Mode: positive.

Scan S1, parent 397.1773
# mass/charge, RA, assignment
148.074, 87, C9H10NO+
163.098, 32, 
176.104, 168, C11H14NO+
177.108, 38, 
188.105, 34, 
192.136, 165, C12H18NO+
216.135, 190, C14H18NO+
217.139, 30, 
234.147, 999, C14H20NO2+
235.150, 169, 
Tentative composition C19H29N2O5S+. RT 220 s.

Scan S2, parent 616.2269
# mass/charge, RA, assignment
148.002, 310, C2H7NNaO3S+
393.238, 572, 
411.250, 528, 
477.988, 266, 
500.244, 194, 
518.253, 288, 
536.262, 999, C26H43NNaO7S+
537.268, 340, 
540.011, 504, 
558.014, 207, 
Likely formula C26H43NO10S2 ([M+Na]+, ion C26H43NNaO10S2+). This scan alone may not settle the call. RT 228 s.

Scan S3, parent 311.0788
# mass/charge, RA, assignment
92.048, 171, C6H6N+ from *c1ccc(N)cc1
108.043, 344, C6H6NO+
154.058, 94, C6H8N3O2+ from *Nc1cc(OC)nc(OC)n1
156.009, 369, C6H6NO2S+ from *S(=O)(=O)c1ccc(N)cc1
156.075, 999, C6H10N3O2+ from *Nc1cc(OC)nc(OC)n1
157.078, 71, 
173.057, 77, 
218.020, 89, C6H8N3O4S+ from *S(=O)(=O)Nc1cc(OC)nc(OC)n1
245.101, 105, C12H13N4O2+
311.078, 173, precursor
Likely Sulfadimethoxine, COc1cc(NS(=O)(=O)c2ccc(N)cc2)nc(OC)n1 (C12H14N4O4S, [M+H]+). Likely class: Benzene and substituted derivatives. RT 234 s.
Possible structures for C12H14N4O4S [M+H]+ (probability): Sulfadimethoxine, COc1cc(NS(=O)(=O)c2ccc(N)cc2)nc(OC)n1: 79%; sulphamoprine, COc1cc(OC)nc(NS(=O)(=O)c2ccc(N)cc2)n1: 9%; Sulfadoxine, COc1ncnc(NS(=O)(=O)c2ccc(N)cc2)c1OC: 5%; not listed: 7%

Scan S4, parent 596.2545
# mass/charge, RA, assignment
126.020, 208, C2H8NO3S+
208.062, 126, C7H14NO4S+
209.131, 92, C16H17+
227.140, 137, C16H19O+
319.239, 199, 
337.252, 588, C21H37OS+
338.255, 164, 
462.266, 999, 
463.268, 317, 
464.268, 90, 
Tentatively 3-Sulfocholyltaurine, CC(CCC(=O)NCCS(=O)(=O)O)C1CCC2C3C(O)CC4CC(OS(=O)(=O)O)CCC4(C)C3CC(O)C12C or a related isomer (C26H45NO10S2, [M+H]+). Likely class: Steroids and steroid derivatives. RT 235 s.
Possible structures for C26H45NO10S2 [M+H]+ (probability): 3-Sulfocholyltaurine, CC(CCC(=O)NCCS(=O)(=O)O)C1CCC2C3C(O)CC4CC(OS(=O)(=O)O)CCC4(C)C3CC(O)C12C: 40%; CC(CCC(=O)NCCS(=O)(=O)O)C1CCC2C3C(OS(=O)(=O)O)CC4CC(O)CCC4(C)C3CC(O)C12C: 13%; CC(CCC(=O)NCCS(=O)(=O)O)C1CCC2C3C(OS(=O)(=O)O)C(O)C4CC(O)CCC4(C)C3CCC12C: 6%; not listed: 41%

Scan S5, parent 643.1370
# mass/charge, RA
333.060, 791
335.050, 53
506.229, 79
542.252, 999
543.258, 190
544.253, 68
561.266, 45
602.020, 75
Tentative composition C24H28N8NaO8S2+. This scan alone may not settle the call. Much of the strong signal is not assigned to this ion. RT 236 s.

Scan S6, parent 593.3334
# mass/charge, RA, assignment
343.163, 647, 
344.171, 999, C22H22N3O+
345.174, 206, 
346.176, 32, 
468.248, 203, C31H34NO3+
469.254, 155, C28H37O6+
470.260, 47, 
591.317, 28, 
593.333, 330, precursor
Likely formula C33H44N4O6 ([M+H]+, ion C33H45N4O6+). Likely class: Tetrapyrroles and derivatives. RT 247 s.
Possible structures for C33H44N4O6 [M+H]+ (probability): CCC1=C(C)C(Cc2[nH]c(C=C3N=C(CC4NC(=O)C(C)C4CC)C(C)=C3CCC(=O)O)c(CCC(=O)O)c2C)NC1=O (in silico): 16%; not listed: 84%

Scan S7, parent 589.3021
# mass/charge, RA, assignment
346.191, 127, C24H26O2+•
348.208, 350, C15H30N3O6+
392.197, 137, C28H26NO+
406.212, 123, C29H28NO+
421.233, 194, 
464.216, 936, 
465.225, 999, 
466.232, 624, C31H32NO3+
467.231, 166, 
589.301, 422, precursor
Likely formula C33H40N4O6 ([M+H]+, ion C33H41N4O6+). Likely class: Tetrapyrroles and derivatives. RT 278 s.
Possible structures for C33H40N4O6 [M+H]+ (probability): CC=C1C(=CC2=NC(=Cc3[nH]c(CC4NC(=O)C(CC)=C4C)c(C)c3CCC(=O)O)C(CCC(=O)O)=C2C)NC(=O)C1C (in silico): 13%; not listed: 87%

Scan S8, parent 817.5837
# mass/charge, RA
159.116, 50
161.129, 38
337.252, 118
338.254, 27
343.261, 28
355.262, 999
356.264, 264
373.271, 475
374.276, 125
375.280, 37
Ion formula C48H81O10+; adduct and structure open. RT 289 s.

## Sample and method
Sample origin: Mus musculus
Acquired on: maXis
Study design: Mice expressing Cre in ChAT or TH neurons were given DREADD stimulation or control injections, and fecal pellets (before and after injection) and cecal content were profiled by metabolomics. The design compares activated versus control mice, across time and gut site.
Material: fecal pellet
Time: post-injection day 9
Treatment: DREADD stimulation
Extract: 50% methanol
Genotype: ChAT-Cre
Method: C18 UHPLC maXis positive
Latitude and longitude as deposited: 34.15 N, 118.14 W
Study: Caltech - Metabolomics Mouse Gut Samples
